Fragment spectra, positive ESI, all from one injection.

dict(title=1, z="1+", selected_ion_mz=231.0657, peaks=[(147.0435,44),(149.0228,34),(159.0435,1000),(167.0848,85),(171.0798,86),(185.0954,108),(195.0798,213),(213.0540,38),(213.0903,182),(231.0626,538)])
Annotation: Reads as calcium adduct ion (CaC10H16O2Na+). tR 328 s.

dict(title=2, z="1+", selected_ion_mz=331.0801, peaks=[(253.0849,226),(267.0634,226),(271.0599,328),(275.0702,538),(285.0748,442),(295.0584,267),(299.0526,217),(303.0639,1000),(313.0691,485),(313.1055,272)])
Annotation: Composition C17H15O7+; not identified further. tR 330 s.
Assigned peaks: m/z 313.0691 C17H13O6+ loss of H2O; m/z 295.0584 C17H11O5+ loss of 2 H2O; m/z 285.0748 C16H13O5+ loss of CH2O2; m/z 271.0599 C15H11O5+ loss of C2H4O2; m/z 267.0634 C16H11O4+ loss of CH2O2 + H2O; m/z 253.0849 C16H13O3+ loss of CH2O4

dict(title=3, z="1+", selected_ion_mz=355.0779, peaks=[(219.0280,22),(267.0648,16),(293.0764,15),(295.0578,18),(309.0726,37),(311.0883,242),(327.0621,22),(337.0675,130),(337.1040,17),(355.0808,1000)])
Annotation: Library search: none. Ranked ion formulas (unconfirmed): C17H16NaO7+ 0.84. If right, neutral C17H16O7, [M+Na]+. Assuming C17H16NaO7+: fragments: 337.0675 C17H14NaO6+, 311.0883 C16H16NaO5+, 309.0726 C16H14NaO5+, 293.0764 C16H14NaO4+, 267.0648 C16H11O4+, 219.0280 C11H7O5+. Losses from the precursor: H2O to 337.0675, CO2 to 311.0883, CH2O2 to 309.0726. tR 332 s.

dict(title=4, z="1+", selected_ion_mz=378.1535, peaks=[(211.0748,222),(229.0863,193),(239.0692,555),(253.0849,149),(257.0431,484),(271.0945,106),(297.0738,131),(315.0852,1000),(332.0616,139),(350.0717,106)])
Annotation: Best ion formula, uncertain: C19H24NO7+. tR 333 s.
Assigned peaks: m/z 315.0852 C17H15O6+ loss of C2H9NO; m/z 297.0738 C17H13O5+ loss of C2H11NO2; m/z 271.0945 C16H15O4+; m/z 253.0849 C16H13O3+; m/z 211.0748 C14H11O2+

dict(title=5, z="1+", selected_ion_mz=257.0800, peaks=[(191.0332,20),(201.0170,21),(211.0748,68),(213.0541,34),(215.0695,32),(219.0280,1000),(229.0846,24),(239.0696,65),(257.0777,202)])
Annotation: Best ion formula, uncertain: C15H13O4+. Much of the strong signal is not assigned to this ion. tR 335 s.

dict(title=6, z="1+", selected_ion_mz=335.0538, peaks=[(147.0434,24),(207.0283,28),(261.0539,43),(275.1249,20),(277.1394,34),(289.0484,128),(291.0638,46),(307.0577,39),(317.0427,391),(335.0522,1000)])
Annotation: Likely formula C19H10O6 ([M+H]+, ion C19H11O6+). tR 336 s.
Assigned peaks: m/z 335.0522 C19H11O6+ precursor; m/z 291.0638 C18H11O4+ loss of CO2; m/z 261.0539 C17H9O3+ loss of C2H2O3

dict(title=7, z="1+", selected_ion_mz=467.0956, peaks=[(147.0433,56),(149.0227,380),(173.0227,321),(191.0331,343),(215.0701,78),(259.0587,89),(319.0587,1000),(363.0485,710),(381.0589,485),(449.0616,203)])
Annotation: Best ion formula, uncertain: C24H19O10+. tR 337 s.
Assigned peaks: m/z 381.0589 C20H13O8+ loss of C4H6O2; m/z 363.0485 C20H11O7+; m/z 319.0587 C19H11O5+; m/z 259.0587 C14H11O5+; m/z 215.0701 C13H11O3+; m/z 191.0331 C10H7O4+; m/z 149.0227 C8H5O3+; m/z 147.0433 C9H7O2+

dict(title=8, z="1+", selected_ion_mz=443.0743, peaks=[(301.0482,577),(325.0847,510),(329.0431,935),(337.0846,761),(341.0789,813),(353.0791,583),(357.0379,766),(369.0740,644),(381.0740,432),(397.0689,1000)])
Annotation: Likely formula C25H14O8 ([M+H]+, ion C25H15O8+). tR 341 s.
Assigned peaks: m/z 397.0689 C24H13O6+ loss of CH2O2; m/z 381.0740 C24H13O5+ loss of CH2O3; m/z 369.0740 C23H13O5+ loss of C2H2O3; m/z 353.0791 C23H13O4+ loss of C2H2O4; m/z 341.0789 C22H13O4+; m/z 337.0846 C23H13O3+; m/z 325.0847 C22H13O3+

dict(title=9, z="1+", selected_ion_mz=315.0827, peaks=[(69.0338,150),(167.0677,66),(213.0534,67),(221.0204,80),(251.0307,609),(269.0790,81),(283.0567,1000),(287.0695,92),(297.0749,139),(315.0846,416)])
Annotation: Likely formula C15H16O6 ([M+Na]+, ion C15H16NaO6+). tR 343 s.
Assigned peaks: m/z 315.0846 C15H16NaO6+ precursor; m/z 283.0567 C14H12NaO5+ loss of CH4O; m/z 213.0534 C13H9O3+; m/z 167.0677 C7H12NaO3+; m/z 69.0338 C4H5O+

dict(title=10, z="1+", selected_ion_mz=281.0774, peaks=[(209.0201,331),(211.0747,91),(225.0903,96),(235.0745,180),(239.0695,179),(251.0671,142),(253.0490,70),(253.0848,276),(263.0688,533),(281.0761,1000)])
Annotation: Composition C15H14NaO4+; not identified further. Another ion of the same compound would help confirm this. tR 349 s.

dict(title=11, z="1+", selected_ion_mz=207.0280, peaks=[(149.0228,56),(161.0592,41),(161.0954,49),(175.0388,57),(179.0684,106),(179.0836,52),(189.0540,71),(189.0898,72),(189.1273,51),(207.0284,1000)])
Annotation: Best ion formula, uncertain: C10H7O5+. The call may need more than this one scan. tR 350 s.

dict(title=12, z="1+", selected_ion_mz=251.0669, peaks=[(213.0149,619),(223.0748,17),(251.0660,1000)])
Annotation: Best ion formula, uncertain: C14H12NaO3+. Another ion of the same compound would help confirm this. tR 353 s.

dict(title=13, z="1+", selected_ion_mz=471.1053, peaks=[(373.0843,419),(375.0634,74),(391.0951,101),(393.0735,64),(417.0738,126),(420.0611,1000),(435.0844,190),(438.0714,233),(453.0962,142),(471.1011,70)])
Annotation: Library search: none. Ranked ion formulas (unconfirmed): C22H20ClN4O6+ 0.11. Losses from the precursor: 2 H2O to 435.0844, 3 H2O to 417.0738. tR 364 s.

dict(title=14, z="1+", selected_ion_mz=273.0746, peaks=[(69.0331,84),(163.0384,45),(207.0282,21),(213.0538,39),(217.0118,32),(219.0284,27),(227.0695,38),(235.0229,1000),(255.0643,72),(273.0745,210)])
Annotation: Likely formula C15H12O5 ([M+H]+, ion C15H13O5+). Much of the strong signal is not assigned to this ion. tR 364 s.

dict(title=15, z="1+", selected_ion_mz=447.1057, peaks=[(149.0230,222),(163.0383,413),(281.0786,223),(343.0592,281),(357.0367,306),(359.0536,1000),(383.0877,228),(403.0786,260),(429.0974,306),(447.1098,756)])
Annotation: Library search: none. Ranked ion formulas (unconfirmed): C17H23N2O10S+ 0.68. If right, neutral C17H22N2O10S, [M+H]+. Assuming C17H23N2O10S+: fragment formulas: 403.0786 C15H19N2O9S+, 359.0536 C13H15N2O8S+, 357.0367 C13H13N2O8S+, 343.0592 C13H15N2O7S+, 281.0786 C9H17N2O6S+, 163.0383 C9H7O3+, 149.0230 C8H5O3+. tR 368 s.

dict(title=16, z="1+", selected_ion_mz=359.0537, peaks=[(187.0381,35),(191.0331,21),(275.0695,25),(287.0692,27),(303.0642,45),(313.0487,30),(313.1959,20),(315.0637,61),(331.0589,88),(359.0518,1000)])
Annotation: Likely formula C21H10O6 ([M+H]+, ion C21H11O6+). tR 368 s.
Assigned peaks: m/z 359.0518 C21H11O6+ precursor; m/z 331.0589 C20H11O5+ loss of CO; m/z 315.0637 C20H11O4+ loss of CO2; m/z 303.0642 C19H11O4+ loss of C2O2; m/z 287.0692 C19H11O3+ loss of C2O3; m/z 275.0695 C18H11O3+ loss of C3O3

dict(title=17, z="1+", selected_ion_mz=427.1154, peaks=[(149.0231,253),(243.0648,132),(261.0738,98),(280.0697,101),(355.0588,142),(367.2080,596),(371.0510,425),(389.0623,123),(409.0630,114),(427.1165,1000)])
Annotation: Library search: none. No confident formula. tR 373 s.

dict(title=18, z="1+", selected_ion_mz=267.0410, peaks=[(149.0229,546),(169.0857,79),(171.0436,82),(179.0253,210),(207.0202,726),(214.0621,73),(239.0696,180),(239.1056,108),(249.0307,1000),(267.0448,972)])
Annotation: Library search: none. Ranked ion formulas (unconfirmed): C12H12O5P+ 0.69; C13H12ClO4+ 0.17; C14H12KO3+ 0.13. If right, neutral C12H11O5P, [M+H]+. Assuming C12H12O5P+: peaks explained: 249.0307 C12H10O4P+, 207.0202 C10H8O3P+, 171.0436 C11H7O2+. Losses from the precursor: H2O to 249.0307, C2H4O2 to 207.0202. tR 376 s.

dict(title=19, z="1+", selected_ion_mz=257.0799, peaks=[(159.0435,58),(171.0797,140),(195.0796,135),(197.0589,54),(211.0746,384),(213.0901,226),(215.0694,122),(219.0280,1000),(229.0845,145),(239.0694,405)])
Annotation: Composition C15H13O4+; not identified further. tR 382 s.
Assigned peaks: m/z 239.0694 C15H11O3+ loss of H2O; m/z 229.0845 C14H13O3+ loss of CO; m/z 215.0694 C13H11O3+ loss of C2H2O; m/z 213.0901 C14H13O2+ loss of CO2; m/z 211.0746 C14H11O2+ loss of CH2O2; m/z 197.0589 C13H9O2+ loss of C2H4O2; m/z 195.0796 C14H11O+ loss of CH2O3; m/z 171.0797 C12H11O+ loss of C3H2O3; m/z 159.0435 C10H7O2+ loss of C5H6O2

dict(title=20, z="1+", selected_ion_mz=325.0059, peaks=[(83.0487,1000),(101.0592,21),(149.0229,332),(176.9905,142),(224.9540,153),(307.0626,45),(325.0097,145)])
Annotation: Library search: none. Ranked ion formulas (unconfirmed): C14H14BrO4+ 0.41. Low-mass fragments fit 83.0487 C5H7O+. tR 383 s.

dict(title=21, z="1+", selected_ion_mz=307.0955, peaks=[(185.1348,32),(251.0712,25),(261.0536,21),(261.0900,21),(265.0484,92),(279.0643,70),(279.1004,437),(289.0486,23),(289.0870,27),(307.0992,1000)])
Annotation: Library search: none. Ranked ion formulas (unconfirmed): C19H15O4+ 0.91. Assuming C19H15O4+: fragments: 279.1004 C18H15O3+, 279.0643 C17H11O4+, 265.0484 C16H9O4+, 261.0900 C18H13O2+, 261.0536 C17H9O3+. Losses from the precursor: CO to 279.1004, C2H4 to 279.0643, C3H6 to 265.0484. tR 384 s.

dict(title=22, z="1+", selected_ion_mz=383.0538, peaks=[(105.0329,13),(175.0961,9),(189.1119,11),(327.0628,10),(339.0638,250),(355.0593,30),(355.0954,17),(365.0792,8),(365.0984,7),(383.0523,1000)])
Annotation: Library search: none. No confident formula. Losses from the precursor: CO to 355.0593, CO2 to 339.0638. tR 388 s.

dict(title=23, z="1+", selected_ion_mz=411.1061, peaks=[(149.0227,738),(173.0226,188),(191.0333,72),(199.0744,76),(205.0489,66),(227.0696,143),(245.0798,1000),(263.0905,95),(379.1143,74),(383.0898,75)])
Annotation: Likely formula C22H18O8 ([M+H]+, ion C22H19O8+). tR 395 s.
Assigned peaks: m/z 263.0905 C14H15O5+; m/z 245.0798 C14H13O4+; m/z 227.0696 C14H11O3+; m/z 205.0489 C11H9O4+; m/z 199.0744 C13H11O2+; m/z 191.0333 C10H7O4+; m/z 149.0227 C8H5O3+

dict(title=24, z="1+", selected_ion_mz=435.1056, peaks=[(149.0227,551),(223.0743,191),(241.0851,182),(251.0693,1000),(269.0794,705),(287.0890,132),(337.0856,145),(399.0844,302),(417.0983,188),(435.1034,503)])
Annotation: Best ion formula, uncertain: C24H19O8+. tR 396 s.
Ranked candidates for C24H18O8 [M+H]+: O=C(O)C(=O)c1ccc(OCc2ccc(COc3ccc(C(=O)C(=O)O)cc3)cc2)cc1 0.05; Knipholone, COc1cc(O)c(-c2c(C)cc(O)c3c2C(=O)c2cccc(O)c2C3=O)c(O)c1C(C)=O 0.05; other 0.90
Assigned peaks: m/z 435.1034 C24H19O8+ precursor; m/z 399.0844 C24H15O6+ loss of 2 H2O; m/z 337.0856 C23H13O3+ loss of CH6O5; m/z 269.0794 C16H13O4+; m/z 251.0693 C16H11O3+; m/z 241.0851 C15H13O3+; m/z 223.0743 C15H11O2+; m/z 149.0227 C8H5O3+

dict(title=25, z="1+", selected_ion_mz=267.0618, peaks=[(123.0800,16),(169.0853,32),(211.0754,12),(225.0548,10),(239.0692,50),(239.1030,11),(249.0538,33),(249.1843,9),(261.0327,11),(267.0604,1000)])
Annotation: Composition C14H12NaO4+; not identified further. Another ion of the same compound would help confirm this. tR 399 s.

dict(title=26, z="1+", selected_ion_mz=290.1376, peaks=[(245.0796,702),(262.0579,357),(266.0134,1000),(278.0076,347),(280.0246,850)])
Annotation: Best ion formula, uncertain: C16H20NO4+. tR 399 s.

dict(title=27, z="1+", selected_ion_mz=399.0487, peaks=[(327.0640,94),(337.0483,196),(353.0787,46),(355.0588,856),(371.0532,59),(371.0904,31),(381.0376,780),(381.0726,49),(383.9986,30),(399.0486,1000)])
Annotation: Best ion formula, uncertain: C23H11O7+. tR 406 s.
Assigned peaks: m/z 399.0486 C23H11O7+ precursor; m/z 327.0640 C21H11O4+ loss of C2O3

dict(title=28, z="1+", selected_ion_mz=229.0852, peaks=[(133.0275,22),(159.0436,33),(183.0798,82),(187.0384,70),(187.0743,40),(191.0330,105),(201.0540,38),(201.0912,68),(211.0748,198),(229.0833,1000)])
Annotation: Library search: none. No confident formula. Losses from the precursor: H2O to 211.0748, CO to 201.0912, C3H6 to 187.0384, CH2O2 to 183.0798. tR 413 s.

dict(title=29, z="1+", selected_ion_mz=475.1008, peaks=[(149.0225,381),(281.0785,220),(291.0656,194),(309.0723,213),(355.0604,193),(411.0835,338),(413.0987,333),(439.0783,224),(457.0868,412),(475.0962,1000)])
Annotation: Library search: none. No confident formula. Losses from the precursor: 2 H2O to 439.0783, CH2O2 + H2O to 411.0835. tR 420 s.

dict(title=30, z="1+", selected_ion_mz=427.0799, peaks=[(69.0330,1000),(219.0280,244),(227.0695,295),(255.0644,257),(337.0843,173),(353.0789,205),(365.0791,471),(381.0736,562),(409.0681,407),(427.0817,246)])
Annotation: Composition C25H15O7+; not identified further. tR 424 s.
Assigned peaks: m/z 427.0817 C25H15O7+ precursor; m/z 409.0681 C25H13O6+ loss of H2O; m/z 381.0736 C24H13O5+ loss of CH2O2; m/z 365.0791 C24H13O4+ loss of CH2O3; m/z 353.0789 C23H13O4+ loss of C2H2O3; m/z 337.0843 C23H13O3+ loss of C2H2O4; m/z 219.0280 C11H7O5+

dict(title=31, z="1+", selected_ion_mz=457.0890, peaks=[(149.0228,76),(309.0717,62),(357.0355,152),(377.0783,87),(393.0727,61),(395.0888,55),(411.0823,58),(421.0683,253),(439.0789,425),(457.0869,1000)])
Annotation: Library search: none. No confident formula. Losses from the precursor: H2O to 439.0789, 2 H2O to 421.0683, CH2O2 to 411.0823, CH2O2 + H2O to 393.0727. tR 425 s.

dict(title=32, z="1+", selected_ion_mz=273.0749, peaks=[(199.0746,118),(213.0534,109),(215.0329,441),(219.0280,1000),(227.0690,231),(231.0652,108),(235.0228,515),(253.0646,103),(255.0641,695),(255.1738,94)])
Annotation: Likely formula C15H12O5 ([M+H]+, ion C15H13O5+). tR 425 s.
Assigned peaks: m/z 255.0641 C15H11O4+ loss of H2O; m/z 231.0652 C13H11O4+ loss of C2H2O; m/z 227.0690 C14H11O3+ loss of CH2O2; m/z 219.0280 C11H7O5+ loss of C4H6; m/z 215.0329 C12H7O4+ loss of C3H6O; m/z 213.0534 C13H9O3+ loss of C2H4O2; m/z 199.0746 C13H11O2+ loss of C2H2O3

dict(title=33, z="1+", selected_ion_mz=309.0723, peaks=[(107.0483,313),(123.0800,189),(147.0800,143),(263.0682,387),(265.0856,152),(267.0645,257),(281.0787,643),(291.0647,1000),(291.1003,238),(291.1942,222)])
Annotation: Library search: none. No confident formula. Low-mass fragments fit 123.0800 C8H11O+, 107.0483 C7H7O+. tR 426 s.

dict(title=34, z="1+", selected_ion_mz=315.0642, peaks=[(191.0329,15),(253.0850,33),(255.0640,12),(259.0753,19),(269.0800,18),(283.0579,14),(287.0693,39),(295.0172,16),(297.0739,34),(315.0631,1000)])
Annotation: Best ion formula, uncertain: C20H11O4+. tR 427 s.

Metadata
Source given for the study: environmental samples
MS platform: LTQ Orbitrap Elite
Method: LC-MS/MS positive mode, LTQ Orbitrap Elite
Material: aerosol
Setting: coastal air
Latitude and longitude as deposited: 32.87 N, 117.25 W
Project: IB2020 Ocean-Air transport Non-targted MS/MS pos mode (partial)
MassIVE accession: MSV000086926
